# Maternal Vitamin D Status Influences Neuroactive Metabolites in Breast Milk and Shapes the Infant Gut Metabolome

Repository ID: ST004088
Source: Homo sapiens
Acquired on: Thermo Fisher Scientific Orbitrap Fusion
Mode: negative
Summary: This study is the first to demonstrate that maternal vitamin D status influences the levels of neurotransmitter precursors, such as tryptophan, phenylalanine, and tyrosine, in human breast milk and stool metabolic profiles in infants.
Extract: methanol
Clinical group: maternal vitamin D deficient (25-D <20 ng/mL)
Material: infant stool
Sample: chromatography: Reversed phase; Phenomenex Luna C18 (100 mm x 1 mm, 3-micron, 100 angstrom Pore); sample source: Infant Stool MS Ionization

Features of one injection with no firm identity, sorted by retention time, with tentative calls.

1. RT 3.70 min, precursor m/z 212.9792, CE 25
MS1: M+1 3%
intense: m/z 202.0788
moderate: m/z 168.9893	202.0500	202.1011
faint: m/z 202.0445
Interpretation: Composition C4F7O2-; not identified further. Much of the strong signal is not assigned to this ion.

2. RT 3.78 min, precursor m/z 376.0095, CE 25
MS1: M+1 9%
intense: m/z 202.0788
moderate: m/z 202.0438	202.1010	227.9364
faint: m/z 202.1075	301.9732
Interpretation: Tentative formulas, best first: C16H12BrFN3O2- (47% of fragment height). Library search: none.

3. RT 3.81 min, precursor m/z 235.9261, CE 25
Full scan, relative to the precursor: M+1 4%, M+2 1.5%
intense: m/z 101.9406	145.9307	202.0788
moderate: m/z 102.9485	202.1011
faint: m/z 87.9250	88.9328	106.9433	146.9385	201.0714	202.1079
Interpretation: Likely inorganic or metal-containing ion.

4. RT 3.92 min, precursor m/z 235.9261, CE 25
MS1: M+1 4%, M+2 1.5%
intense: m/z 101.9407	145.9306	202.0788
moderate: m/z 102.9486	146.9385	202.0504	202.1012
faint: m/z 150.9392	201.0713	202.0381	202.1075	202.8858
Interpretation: Likely inorganic or metal-containing ion.

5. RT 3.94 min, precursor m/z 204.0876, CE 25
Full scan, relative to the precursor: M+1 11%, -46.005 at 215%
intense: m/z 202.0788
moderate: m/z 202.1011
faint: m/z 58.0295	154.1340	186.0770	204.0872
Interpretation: Tentative composition C8H14NO5-. Much of the strong signal is not assigned to this ion.

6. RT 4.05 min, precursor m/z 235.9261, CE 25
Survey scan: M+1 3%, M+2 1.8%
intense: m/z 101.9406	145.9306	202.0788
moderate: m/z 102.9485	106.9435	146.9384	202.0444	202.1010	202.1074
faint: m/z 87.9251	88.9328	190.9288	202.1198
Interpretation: Likely inorganic or metal-containing ion.

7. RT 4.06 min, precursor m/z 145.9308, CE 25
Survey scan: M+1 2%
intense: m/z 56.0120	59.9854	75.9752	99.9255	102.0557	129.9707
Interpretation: Likely inorganic or metal-containing ion.

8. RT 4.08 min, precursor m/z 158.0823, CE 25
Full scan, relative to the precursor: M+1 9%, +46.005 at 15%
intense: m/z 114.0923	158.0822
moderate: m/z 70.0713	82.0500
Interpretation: Likely formula C7H13NO3 ([M-H]-, ion C7H12NO3-).

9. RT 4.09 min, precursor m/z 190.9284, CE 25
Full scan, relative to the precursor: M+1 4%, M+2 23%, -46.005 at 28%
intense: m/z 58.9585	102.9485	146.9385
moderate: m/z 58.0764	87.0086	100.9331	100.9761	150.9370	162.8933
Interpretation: Likely inorganic or metal-containing ion.

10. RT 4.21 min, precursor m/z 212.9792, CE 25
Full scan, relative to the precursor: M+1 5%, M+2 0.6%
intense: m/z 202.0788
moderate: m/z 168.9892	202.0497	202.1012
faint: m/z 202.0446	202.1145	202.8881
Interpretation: Composition C4F7O2-; not identified further. Much of the strong signal is not assigned to this ion.

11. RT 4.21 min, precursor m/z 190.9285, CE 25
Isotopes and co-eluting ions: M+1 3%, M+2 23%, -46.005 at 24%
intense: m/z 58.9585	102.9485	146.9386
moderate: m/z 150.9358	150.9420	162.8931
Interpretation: Likely inorganic or metal-containing ion.

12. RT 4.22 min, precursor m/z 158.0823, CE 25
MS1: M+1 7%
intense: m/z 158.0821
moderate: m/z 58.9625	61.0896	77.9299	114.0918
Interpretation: Likely formula C7H13NO3 ([M-H]-, ion C7H12NO3-).

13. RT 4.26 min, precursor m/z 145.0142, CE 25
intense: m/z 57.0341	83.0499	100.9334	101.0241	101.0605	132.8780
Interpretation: Tentatively Alpha-ketoglutaric acid, O=C(O)CCC(=O)C(=O)O (C5H6O5, [M-H]-). The spectrum may be mixed.

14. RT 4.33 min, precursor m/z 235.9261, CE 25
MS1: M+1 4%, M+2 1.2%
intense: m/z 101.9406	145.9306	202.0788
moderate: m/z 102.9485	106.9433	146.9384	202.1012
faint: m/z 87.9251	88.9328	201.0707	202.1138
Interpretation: Likely inorganic or metal-containing ion.

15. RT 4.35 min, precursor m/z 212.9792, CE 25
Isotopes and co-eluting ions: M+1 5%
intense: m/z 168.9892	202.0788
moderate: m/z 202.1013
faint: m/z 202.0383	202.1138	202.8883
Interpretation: Composition C4F7O2-; not identified further. Much of the strong signal is not assigned to this ion.

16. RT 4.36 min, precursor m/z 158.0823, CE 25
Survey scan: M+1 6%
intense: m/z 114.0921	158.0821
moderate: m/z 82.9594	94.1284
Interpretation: Likely formula C7H13NO3 ([M-H]-, ion C7H12NO3-).

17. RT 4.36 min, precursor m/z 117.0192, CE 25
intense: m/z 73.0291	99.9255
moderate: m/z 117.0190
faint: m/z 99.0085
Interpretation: Likely formula C4H6O4 ([M-H]-, ion C4H5O4-). The spectrum may be mixed.

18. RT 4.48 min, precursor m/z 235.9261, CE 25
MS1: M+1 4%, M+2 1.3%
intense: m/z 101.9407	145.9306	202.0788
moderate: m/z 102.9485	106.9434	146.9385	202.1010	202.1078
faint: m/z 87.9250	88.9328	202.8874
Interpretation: Likely inorganic or metal-containing ion.

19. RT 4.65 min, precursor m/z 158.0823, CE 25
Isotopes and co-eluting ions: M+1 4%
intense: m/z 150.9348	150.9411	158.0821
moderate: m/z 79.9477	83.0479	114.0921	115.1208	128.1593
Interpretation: Tentative composition C7H12NO3-.
